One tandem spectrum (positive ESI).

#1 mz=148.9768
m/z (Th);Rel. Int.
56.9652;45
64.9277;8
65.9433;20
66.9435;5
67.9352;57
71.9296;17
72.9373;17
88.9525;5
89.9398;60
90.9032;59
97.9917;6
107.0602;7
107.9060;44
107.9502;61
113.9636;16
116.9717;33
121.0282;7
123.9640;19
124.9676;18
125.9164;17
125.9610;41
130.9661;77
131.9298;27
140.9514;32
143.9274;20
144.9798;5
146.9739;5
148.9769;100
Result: Reads as inorganic or metal-containing ion. Confidence 0.65. Observed at 715 s.

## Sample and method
Organism or sample type: Mus musculus
Instrument: Q Exactive
Sample: extract: methanol-water (1:1); method: C18 reverse phase, positive ESI, Q Exactive; sex: female
Title: ABX 3D Mouse Plates 17-21
